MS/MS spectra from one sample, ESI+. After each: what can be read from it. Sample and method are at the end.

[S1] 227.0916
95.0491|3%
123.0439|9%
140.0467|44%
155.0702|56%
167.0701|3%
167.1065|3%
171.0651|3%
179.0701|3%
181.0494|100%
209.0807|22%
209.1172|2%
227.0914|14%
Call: [M+H]+ of C11H14O5; a weak lead is COc1cc(C(=O)CCO)cc(OC)c1O or something close to it. Likely class: Organooxygen compounds. Eluted at 2.3 min.
Assigned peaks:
  227.0914 precursor
  209.0807 C11H13O4+
  181.0494 C9H9O4+
  155.0702 C8H11O3+
  140.0467 C7H8O3+•
  123.0439 C7H7O2+
Structure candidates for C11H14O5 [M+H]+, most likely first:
  COc1cc(C(=O)CCO)cc(OC)c1O: 40%
  something else: 60%

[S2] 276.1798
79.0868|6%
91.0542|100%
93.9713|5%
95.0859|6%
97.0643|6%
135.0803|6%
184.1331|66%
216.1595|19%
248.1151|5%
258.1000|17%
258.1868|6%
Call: Best ion formula, uncertain: C13H26NO5+. This scan alone may not settle the call. Eluted at 2.4 min.
Assigned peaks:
  216.1595 C11H22NO3+
  184.1331 C10H18NO2+
  135.0803 C9H11O+
  97.0643 C6H9O+
  95.0859 C7H11+
  91.0542 C7H7+

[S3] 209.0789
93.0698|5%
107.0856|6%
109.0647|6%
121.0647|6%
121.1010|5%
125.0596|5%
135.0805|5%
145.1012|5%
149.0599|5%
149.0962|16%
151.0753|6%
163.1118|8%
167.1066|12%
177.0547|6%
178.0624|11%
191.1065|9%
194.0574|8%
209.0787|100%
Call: Fragments with one fitting formula: 149.0962 C10H13O+, 135.0805 C9H11O+, 125.0596 C7H9O2+, 121.1010 C9H13+, 121.0647 C8H9O+, 109.0647 C7H9O+, 107.0856 C8H11+, 93.0698 C7H9+. Eluted at 2.1 min.

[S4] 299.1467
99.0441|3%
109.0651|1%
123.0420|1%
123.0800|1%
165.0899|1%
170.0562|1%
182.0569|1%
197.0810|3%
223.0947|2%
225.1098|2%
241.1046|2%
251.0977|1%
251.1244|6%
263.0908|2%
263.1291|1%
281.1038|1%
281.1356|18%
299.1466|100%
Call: Ion C13H24NaO6+, likely [M+Na]+ of C13H24O6; structure open. This scan alone may not settle the call. Eluted at 2.0 min.
Assigned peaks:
  299.1466 precursor
  281.1356 C13H22NaO5+
  251.1244 C12H20NaO4+
  241.1046 C10H18NaO5+
  225.1098 C10H18NaO4+
  223.0947 C10H16NaO4+
  197.0810 C10H13O4+
  123.0800 C8H11O+
  123.0420 C5H8NaO2+
  109.0651 C7H9O+
  99.0441 C5H7O2+

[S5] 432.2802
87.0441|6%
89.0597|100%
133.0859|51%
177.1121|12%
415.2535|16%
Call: Likely Nonaethylene glycol, OCCOCCOCCOCCOCCOCCOCCOCCOCCO (C18H38O10, [M+NH4]+). Likely class: Organooxygen compounds. Eluted at 2.6 min.
Assigned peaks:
  415.2535 C18H39O10+
  177.1121 C8H17O4+ from *CCOCCOCCOCCO
  133.0859 C6H13O3+ from *CCOCCOCCO
  89.0597 C4H9O2+ from *CCOCCO
  87.0441 C4H7O2+
Structure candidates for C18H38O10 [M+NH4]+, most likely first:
  Nonaethylene glycol, OCCOCCOCCOCCOCCOCCOCCOCCOCCO: 88%
  something else: 12%

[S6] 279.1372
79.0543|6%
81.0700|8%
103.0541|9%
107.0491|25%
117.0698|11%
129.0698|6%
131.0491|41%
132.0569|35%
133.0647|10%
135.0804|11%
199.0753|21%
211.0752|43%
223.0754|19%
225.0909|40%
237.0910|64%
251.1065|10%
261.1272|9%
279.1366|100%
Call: Ion C19H19O2+, likely [M+H]+ of C19H18O2; structure open. Eluted at 3.3 min.
Assigned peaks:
  279.1366 precursor
  261.1272 C19H17O+
  251.1065 C17H15O2+
  237.0910 C16H13O2+
  225.0909 C15H13O2+
  223.0754 C15H11O2+
  211.0752 C14H11O2+
  199.0753 C13H11O2+
  135.0804 C9H11O+
  133.0647 C9H9O+
  132.0569 C9H8O+•
  131.0491 C9H7O+
  129.0698 C10H9+
  117.0698 C9H9+
  107.0491 C7H7O+
  103.0541 C8H7+
  81.0700 C6H9+
  79.0543 C6H7+
Structure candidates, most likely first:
  Oc1ccc2cc1Oc1ccc(cc1)CCC=CC=CC2 as [M+H]+: 26%
  Oc1ccc2cc1Oc1ccc(cc1)CCC=CC(O)CC2 as [M+H-H2O]+: 4%
  something else: 70%

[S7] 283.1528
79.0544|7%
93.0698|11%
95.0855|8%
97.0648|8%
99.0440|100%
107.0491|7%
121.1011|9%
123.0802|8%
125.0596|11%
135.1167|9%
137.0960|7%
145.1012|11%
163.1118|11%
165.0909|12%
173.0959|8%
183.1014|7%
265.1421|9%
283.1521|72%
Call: Ranked ion formulas (unconfirmed): C15H23O5+ (score 0.85, explains 95%). Under C15H23O5+: fragments: 183.1014 C10H15O3+, 173.0959 C12H13O+, 165.0909 C10H13O2+, 163.1118 C11H15O+, 145.1012 C11H13+, 137.0960 C9H13O+, 135.1167 C10H15+, 125.0596 C7H9O2+, 123.0802 C8H11O+, 121.1011 C9H13+, 107.0491 C7H7O+, 99.0440 C5H7O2+, 97.0648 C6H9O+, 95.0855 C7H11+, 93.0698 C7H9+, 79.0544 C6H7+. Eluted at 3.1 min.

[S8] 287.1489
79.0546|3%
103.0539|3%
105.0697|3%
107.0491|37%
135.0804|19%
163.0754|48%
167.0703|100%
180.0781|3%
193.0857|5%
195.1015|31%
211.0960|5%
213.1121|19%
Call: Tentatively COc1cc(CCCO)cc(OC)c1OC(CO)CO (C14H22O6, [M+H]+). Likely class: Benzene and substituted derivatives. Eluted at 2.6 min.
Assigned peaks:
  213.1121 C11H17O4+
  211.0960 C11H15O4+
  195.1015 C11H15O3+
  193.0857 C11H13O3+
  167.0703 C9H11O3+
  135.0804 C9H11O+
  107.0491 C7H7O+
Structure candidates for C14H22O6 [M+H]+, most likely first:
  COc1cc(CCCO)cc(OC)c1OC(CO)CO: 68%
  something else: 32%

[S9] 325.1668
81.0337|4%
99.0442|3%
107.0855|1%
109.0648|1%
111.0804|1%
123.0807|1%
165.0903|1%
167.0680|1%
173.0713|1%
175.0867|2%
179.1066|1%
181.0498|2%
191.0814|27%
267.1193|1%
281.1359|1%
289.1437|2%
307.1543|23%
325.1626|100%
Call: Fragments with one fitting formula: 99.0442 C5H7O2+, 81.0337 C5H5O+. Ranked ion formulas (unconfirmed): C18H21N4O2+ (score 0.50, explains 81%). Eluted at 2.4 min.

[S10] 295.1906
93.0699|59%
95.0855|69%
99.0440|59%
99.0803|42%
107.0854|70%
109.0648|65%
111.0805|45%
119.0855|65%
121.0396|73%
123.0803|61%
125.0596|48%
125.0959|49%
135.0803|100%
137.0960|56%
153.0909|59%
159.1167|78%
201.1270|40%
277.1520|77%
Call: Ion C17H27O4+, likely [M+H]+ of C17H26O4; structure open. Eluted at 3.2 min.
Assigned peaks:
  201.1270 C14H17O+
  159.1167 C12H15+
  153.0909 C9H13O2+
  137.0960 C9H13O+
  135.0803 C9H11O+
  125.0959 C8H13O+
  125.0596 C7H9O2+
  123.0803 C8H11O+
  119.0855 C9H11+
  111.0805 C7H11O+
  109.0648 C7H9O+
  107.0854 C8H11+
  99.0803 C6H11O+
  99.0440 C5H7O2+
  95.0855 C7H11+
  93.0699 C7H9+

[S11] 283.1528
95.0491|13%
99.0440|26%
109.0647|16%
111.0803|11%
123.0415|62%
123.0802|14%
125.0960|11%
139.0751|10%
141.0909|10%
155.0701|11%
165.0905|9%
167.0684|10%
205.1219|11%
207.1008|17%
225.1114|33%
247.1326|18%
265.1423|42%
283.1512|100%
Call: Mass differences fit H2O to 265.1423, 2 H2O to 247.1326. Fragments with one fitting formula: 155.0701 C8H11O3+, 141.0909 C8H13O2+, 125.0960 C8H13O+, 123.0802 C8H11O+, 111.0803 C7H11O+, 109.0647 C7H9O+, 99.0440 C5H7O2+, 95.0491 C6H7O+. Eluted at 2.8 min.

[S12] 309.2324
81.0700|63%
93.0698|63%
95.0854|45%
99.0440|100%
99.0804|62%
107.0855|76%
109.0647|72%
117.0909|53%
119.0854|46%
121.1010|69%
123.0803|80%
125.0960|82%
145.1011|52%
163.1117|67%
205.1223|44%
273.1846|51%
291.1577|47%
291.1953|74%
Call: Fragments with one fitting formula: 145.1011 C11H13+, 121.1010 C9H13+, 119.0854 C9H11+, 109.0647 C7H9O+, 107.0855 C8H11+, 99.0804 C6H11O+, 99.0440 C5H7O2+, 95.0854 C7H11+, 93.0698 C7H9+, 81.0700 C6H9+. Eluted at 3.3 min.

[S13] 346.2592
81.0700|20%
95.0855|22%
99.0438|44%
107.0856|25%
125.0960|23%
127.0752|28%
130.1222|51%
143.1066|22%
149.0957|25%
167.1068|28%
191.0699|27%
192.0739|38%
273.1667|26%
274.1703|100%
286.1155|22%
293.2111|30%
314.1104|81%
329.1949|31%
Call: Best ion formula, uncertain: C18H36NO5+. Eluted at 3.3 min.
Assigned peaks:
  293.2111 C18H29O3+
  167.1068 C10H15O2+
  149.0957 C10H13O+
  143.1066 C8H15O2+
  127.0752 C7H11O2+
  125.0960 C8H13O+
  107.0856 C8H11+
  99.0438 C5H7O2+
  95.0855 C7H11+
  81.0700 C6H9+

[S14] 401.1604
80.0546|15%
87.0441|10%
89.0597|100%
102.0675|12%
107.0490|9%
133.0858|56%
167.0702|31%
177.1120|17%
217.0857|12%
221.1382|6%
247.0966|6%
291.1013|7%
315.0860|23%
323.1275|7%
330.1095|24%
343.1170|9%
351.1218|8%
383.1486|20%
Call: Probably not a sample metabolite as such: calcium adduct ion, CaC16H29N2O7+. Eluted at 3.1 min.

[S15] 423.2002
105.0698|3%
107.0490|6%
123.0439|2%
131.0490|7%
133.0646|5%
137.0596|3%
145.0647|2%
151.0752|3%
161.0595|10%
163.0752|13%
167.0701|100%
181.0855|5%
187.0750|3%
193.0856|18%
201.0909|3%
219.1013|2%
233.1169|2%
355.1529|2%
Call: Tentatively 5,5'-Dimethoxysecoisolariciresinol, COc1cc(CC(CO)C(CO)Cc2cc(OC)c(O)c(OC)c2)cc(OC)c1O (C22H30O8, [M+H]+). Eluted at 3.0 min.
Assigned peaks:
  193.0856 C11H13O3+
  181.0855 C10H13O3+
  167.0701 C9H11O3+
  163.0752 C10H11O2+
  161.0595 C10H9O2+
  133.0646 C9H9O+
  131.0490 C9H7O+
  107.0490 C7H7O+
Structure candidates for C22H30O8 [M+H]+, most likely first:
  5,5'-Dimethoxysecoisolariciresinol, COc1cc(CC(CO)C(CO)Cc2cc(OC)c(O)c(OC)c2)cc(OC)c1O: 56%
  COc1cc(CC(O)C(O)CC(O)CCc2cc(OC)c(O)c(OC)c2)ccc1O: 4%
  something else: 40%

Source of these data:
Species named by the depositors: Homo sapiens
Acquired on: Q Exactive
Preparation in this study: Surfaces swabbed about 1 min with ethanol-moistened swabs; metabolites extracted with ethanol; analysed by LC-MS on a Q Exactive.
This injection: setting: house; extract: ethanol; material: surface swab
Title: Homechem LCMS data
Accession: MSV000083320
